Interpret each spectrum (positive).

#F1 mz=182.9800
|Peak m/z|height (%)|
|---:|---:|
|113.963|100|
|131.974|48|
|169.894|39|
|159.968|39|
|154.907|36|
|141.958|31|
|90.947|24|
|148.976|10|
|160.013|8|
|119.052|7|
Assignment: Likely inorganic or metal-containing ion. Retention time: 0.8 min.

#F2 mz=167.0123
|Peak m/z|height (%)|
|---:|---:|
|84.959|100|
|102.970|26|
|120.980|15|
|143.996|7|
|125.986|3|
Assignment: Likely inorganic or metal-containing ion. Retention time: 1.1 min.

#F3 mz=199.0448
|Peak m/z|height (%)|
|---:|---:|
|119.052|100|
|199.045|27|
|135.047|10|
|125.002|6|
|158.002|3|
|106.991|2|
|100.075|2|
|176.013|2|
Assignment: Candidate ion formulas, none certain: C6H15O3S2+, score 0.11. Retention time: 1.0 min.

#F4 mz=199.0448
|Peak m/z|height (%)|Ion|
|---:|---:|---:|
|135.047|100|C5H11O2S+ (loss of CH4OS)|
|119.052|25|C5H11OS+ (loss of CH4O2S)|
|199.045|17|C6H15O3S2+ (precursor)|
|125.002|9||
|158.002|5||
|100.075|4||
|106.991|3||
|176.013|3||
Assignment: Best ion formula, uncertain: C6H15O3S2+. Retention time: 1.3 min.

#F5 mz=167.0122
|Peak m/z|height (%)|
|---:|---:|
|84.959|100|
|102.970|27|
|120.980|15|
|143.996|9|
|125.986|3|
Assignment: Likely inorganic or metal-containing ion. Retention time: 1.3 min.

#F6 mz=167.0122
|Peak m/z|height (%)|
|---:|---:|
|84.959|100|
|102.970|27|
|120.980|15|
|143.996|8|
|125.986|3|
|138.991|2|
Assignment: Likely inorganic or metal-containing ion. Retention time: 1.6 min.

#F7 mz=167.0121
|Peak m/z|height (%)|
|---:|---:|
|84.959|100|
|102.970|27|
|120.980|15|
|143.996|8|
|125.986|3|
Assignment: Likely inorganic or metal-containing ion. Retention time: 1.0 min.

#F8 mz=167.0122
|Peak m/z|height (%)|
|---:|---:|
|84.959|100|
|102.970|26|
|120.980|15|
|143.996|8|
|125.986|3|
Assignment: Likely inorganic or metal-containing ion. Retention time: 1.7 min.

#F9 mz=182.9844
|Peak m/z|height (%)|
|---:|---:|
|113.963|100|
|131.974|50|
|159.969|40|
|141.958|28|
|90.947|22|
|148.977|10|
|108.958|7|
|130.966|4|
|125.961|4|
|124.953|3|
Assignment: Likely inorganic or metal-containing ion. Retention time: 1.7 min.

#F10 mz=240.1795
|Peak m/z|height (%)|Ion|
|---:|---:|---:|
|195.122|100|C8H19O5+ (loss of C2H7N)|
|89.059|49|C4H9O2+|
|133.085|28||
|177.111|7|C8H17O4+ (loss of C2H9NO)|
|151.096|7|C6H15O4+ (loss of C4H11NO)|
|182.117|4||
|222.148|4||
|180.102|4||
|107.070|3||
Assignment: [M+NH4]+ of C10H22O5, probably 3,6,9,12-Tetraoxatetradecan-1-ol, CCOCCOCCOCCOCCO. Retention time: 1.0 min.
Structure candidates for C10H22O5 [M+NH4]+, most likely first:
- 3,6,9,12-Tetraoxatetradecan-1-ol, CCOCCOCCOCCOCCO (0.72)
- other (0.28)

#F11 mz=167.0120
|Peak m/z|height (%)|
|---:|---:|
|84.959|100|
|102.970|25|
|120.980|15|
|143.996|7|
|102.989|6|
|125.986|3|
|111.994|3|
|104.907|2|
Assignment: Likely inorganic or metal-containing ion. Retention time: 0.6 min.

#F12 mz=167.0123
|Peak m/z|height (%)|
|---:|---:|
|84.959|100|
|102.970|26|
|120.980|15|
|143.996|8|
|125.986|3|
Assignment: Likely inorganic or metal-containing ion. Retention time: 0.8 min.

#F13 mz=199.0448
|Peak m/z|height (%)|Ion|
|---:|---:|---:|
|135.047|100|C5H11O2S+ (loss of CH4OS)|
|199.045|17|C6H15O3S2+ (precursor)|
|119.052|13|C5H11OS+ (loss of CH4O2S)|
|125.002|13||
|158.002|9||
|106.992|7||
|100.075|6||
|176.013|5||
|97.007|4||
Assignment: Best ion formula, uncertain: C6H15O3S2+. Retention time: 1.5 min.

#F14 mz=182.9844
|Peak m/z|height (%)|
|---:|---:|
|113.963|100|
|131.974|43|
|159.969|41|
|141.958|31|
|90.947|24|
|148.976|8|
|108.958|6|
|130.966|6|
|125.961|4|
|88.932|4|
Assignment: Likely inorganic or metal-containing ion. Retention time: 1.3 min.

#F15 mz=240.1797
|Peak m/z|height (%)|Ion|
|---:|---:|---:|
|195.122|100|C8H19O5+ (loss of C2H7N)|
|89.059|44|C4H9O2+|
|133.085|27||
|107.070|5|C4H11O3+|
|151.096|5|C6H15O4+ (loss of C4H11NO)|
|177.112|5|C8H17O4+ (loss of C2H9NO)|
Assignment: [M+NH4]+ of C10H22O5, probably 3,6,9,12-Tetraoxatetradecan-1-ol, CCOCCOCCOCCOCCO. Retention time: 1.1 min.
Structure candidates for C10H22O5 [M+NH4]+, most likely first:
- 3,6,9,12-Tetraoxatetradecan-1-ol, CCOCCOCCOCCOCCO (0.73)
- other (0.27)

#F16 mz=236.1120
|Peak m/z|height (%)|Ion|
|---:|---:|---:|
|159.065|100|C7H11O4+ (loss of C2H7NO2)|
|218.115|8||
|177.054|8||
|176.106|8||
|117.054|2||
Assignment: [M+NH4]+ of C9H14O6, probably triacetin, CC(=O)OCC(COC(C)=O)OC(C)=O. Retention time: 1.2 min.
Structure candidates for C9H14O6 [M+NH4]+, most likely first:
- triacetin, CC(=O)OCC(COC(C)=O)OC(C)=O (0.71)
- other (0.29)

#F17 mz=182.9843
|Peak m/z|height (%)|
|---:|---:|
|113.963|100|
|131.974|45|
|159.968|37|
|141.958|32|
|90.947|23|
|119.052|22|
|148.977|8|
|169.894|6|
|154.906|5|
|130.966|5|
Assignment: Likely inorganic or metal-containing ion. Retention time: 1.0 min.

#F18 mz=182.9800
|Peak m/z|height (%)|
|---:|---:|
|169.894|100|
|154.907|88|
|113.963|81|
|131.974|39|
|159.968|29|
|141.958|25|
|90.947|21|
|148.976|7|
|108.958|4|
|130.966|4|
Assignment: Likely inorganic or metal-containing ion. Retention time: 0.6 min.

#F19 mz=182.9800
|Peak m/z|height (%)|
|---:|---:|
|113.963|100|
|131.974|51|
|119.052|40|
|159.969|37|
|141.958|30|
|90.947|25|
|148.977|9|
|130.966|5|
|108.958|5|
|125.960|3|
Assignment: Likely inorganic or metal-containing ion. Retention time: 1.1 min.

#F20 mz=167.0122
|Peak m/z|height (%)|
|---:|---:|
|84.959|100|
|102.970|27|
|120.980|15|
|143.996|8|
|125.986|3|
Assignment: Likely inorganic or metal-containing ion. Retention time: 1.2 min.

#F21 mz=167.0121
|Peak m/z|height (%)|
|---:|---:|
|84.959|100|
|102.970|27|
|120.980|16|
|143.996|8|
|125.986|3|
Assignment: Likely inorganic or metal-containing ion. Retention time: 0.9 min.

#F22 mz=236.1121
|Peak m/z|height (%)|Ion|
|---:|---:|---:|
|159.065|100|C7H11O4+ (loss of C2H7NO2)|
|176.106|8||
|218.116|4||
|177.053|2||
Assignment: [M+NH4]+ of C9H14O6, probably triacetin, CC(=O)OCC(COC(C)=O)OC(C)=O. Retention time: 1.1 min.
Structure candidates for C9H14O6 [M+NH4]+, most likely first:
- triacetin, CC(=O)OCC(COC(C)=O)OC(C)=O (0.71)
- other (0.29)

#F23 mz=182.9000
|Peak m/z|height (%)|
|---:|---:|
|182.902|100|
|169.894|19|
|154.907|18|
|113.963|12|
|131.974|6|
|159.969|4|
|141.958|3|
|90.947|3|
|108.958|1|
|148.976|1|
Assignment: Likely inorganic or metal-containing ion. Retention time: 0.6 min.

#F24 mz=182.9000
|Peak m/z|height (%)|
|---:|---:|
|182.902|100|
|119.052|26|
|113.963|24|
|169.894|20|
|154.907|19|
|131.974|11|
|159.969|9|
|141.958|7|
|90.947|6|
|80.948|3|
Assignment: Likely inorganic or metal-containing ion. Retention time: 0.7 min.

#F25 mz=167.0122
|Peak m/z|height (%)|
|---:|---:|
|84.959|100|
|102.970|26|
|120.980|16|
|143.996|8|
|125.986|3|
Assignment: Likely inorganic or metal-containing ion. Retention time: 1.5 min.

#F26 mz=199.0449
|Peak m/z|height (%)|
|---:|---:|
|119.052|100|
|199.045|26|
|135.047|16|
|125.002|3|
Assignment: Candidate ion formulas, none certain: C6H15O3S2+, score 0.22. Retention time: 1.1 min.

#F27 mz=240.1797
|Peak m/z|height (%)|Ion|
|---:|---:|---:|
|195.122|100|C8H19O5+ (loss of C2H7N)|
|89.059|42|C4H9O2+|
|133.085|27||
|151.096|8|C6H15O4+ (loss of C4H11NO)|
|107.070|6|C4H11O3+|
|177.111|6|C8H17O4+ (loss of C2H9NO)|
|182.117|6||
|222.149|6||
|180.137|2||
Assignment: [M+NH4]+ of C10H22O5, probably 3,6,9,12-Tetraoxatetradecan-1-ol, CCOCCOCCOCCOCCO. Retention time: 1.3 min.
Structure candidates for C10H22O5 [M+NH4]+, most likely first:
- 3,6,9,12-Tetraoxatetradecan-1-ol, CCOCCOCCOCCOCCO (0.72)
- other (0.28)

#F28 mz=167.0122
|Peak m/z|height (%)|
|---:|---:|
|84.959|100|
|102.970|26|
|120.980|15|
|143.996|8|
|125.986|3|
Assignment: Likely inorganic or metal-containing ion. Retention time: 1.5 min.

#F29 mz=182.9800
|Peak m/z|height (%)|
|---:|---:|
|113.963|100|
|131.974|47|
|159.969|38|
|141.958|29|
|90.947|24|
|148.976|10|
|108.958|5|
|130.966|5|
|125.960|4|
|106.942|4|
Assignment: Likely inorganic or metal-containing ion. Retention time: 1.2 min.

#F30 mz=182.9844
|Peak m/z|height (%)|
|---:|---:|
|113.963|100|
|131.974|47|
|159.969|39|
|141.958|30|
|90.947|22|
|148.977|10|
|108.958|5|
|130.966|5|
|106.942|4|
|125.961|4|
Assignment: Likely inorganic or metal-containing ion. Retention time: 1.6 min.

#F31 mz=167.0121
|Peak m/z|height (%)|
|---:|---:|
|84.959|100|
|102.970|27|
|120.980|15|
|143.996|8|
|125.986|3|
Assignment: Likely inorganic or metal-containing ion. Retention time: 1.4 min.

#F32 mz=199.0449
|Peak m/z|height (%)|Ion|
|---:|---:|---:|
|135.047|100|C5H11O2S+ (loss of CH4OS)|
|199.045|19|C6H15O3S2+ (precursor)|
|119.052|12|C5H11OS+ (loss of CH4O2S)|
|125.002|8||
|158.002|6||
|100.075|4||
|106.992|4||
|176.013|3||
Assignment: Best ion formula, uncertain: C6H15O3S2+. Retention time: 1.4 min.

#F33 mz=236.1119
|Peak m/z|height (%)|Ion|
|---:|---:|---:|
|159.065|100|C7H11O4+ (loss of C2H7NO2)|
|218.116|5||
|176.105|3||
|117.054|2||
Assignment: [M+NH4]+ of C9H14O6, probably triacetin, CC(=O)OCC(COC(C)=O)OC(C)=O. Retention time: 1.0 min.
Structure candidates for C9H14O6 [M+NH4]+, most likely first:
- triacetin, CC(=O)OCC(COC(C)=O)OC(C)=O (0.81)
- 1,1-diacetyloxypropan-2-yl acetate, CC(=O)OC(C)C(OC(C)=O)OC(C)=O (0.04)
- other (0.15)

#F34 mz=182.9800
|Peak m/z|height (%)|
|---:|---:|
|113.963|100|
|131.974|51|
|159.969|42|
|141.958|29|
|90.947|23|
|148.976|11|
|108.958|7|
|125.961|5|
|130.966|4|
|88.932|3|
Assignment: Likely inorganic or metal-containing ion. Retention time: 1.4 min.

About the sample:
Source given for the study: environmental samples
Instrument: Q Exactive
Method: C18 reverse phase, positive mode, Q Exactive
Extract: solid phase extraction (PPL), methanol
Material: soil dissolved organic matter
Setting: Amazon rain-forest soil
Title: Soil DOM
Repository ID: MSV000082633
